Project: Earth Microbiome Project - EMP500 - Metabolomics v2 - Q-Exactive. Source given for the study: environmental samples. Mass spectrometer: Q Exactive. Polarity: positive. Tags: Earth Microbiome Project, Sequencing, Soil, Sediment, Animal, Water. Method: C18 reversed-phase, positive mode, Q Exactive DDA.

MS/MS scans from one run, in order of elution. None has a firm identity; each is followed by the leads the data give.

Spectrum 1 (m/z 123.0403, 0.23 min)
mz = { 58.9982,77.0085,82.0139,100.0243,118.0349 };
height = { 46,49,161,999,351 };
Likely magnesium adduct ion: MgC4H7N2O+.

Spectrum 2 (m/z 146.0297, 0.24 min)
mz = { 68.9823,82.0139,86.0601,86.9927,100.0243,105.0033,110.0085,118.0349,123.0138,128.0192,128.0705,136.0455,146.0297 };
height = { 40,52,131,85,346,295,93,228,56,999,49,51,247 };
Likely magnesium adduct ion: MgC3H8NO4+.

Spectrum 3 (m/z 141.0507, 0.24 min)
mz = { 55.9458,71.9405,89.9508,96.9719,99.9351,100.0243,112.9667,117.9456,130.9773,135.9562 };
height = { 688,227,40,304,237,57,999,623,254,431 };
Likely magnesium adduct ion: MgC4H9N2O2+. A better scan would help confirm this.

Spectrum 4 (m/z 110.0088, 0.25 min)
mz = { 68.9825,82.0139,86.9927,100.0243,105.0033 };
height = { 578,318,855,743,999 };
Likely magnesium adduct ion: MgC3H4NO2+.

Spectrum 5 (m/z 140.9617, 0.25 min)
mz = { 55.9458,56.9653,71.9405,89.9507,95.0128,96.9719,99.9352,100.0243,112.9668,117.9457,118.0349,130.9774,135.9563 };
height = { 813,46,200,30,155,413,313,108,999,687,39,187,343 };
Reads as inorganic or metal-containing ion.

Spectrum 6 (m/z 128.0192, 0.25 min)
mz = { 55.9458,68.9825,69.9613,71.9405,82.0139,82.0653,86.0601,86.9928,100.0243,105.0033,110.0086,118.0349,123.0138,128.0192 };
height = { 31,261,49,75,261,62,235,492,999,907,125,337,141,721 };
Likely magnesium adduct ion: MgC3H6NO3+.

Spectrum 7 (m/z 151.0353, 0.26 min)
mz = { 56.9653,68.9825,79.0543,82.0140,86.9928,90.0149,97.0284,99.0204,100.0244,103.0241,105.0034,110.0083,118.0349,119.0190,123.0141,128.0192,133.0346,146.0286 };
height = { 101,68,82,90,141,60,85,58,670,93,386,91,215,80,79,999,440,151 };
Likely magnesium adduct ion: MgC5H7N2O2+. A better scan would help confirm this.

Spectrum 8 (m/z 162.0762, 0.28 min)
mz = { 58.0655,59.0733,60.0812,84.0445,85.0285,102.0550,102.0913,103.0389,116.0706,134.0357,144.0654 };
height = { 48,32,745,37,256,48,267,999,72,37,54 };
Tentatively Glutamic acid gamma methyl ester, COC(=O)CCC(N)C(=O)O (C6H11NO4, [M+H]+). Likely class: Carboxylic acids and derivatives.
Chance of each structure for C6H11NO4 [M+H]+: Glutamic acid gamma methyl ester, COC(=O)CCC(N)C(=O)O 0.65; methyl glutamate, COC(=O)C(N)CCC(=O)O 0.03; none of these 0.32
Annotated peaks: m/z 58.0655 C3H8N+; m/z 60.0812 C3H10N+; m/z 85.0285 C4H5O2+ (C2H7NO2 lost); m/z 102.0550 C4H8NO2+ (C2H4O2 lost); m/z 103.0389 C4H7O3+ (C2H5NO lost); m/z 116.0706 C5H10NO2+ (CH2O2 lost); m/z 144.0654 C6H10NO3+ (H2O lost)
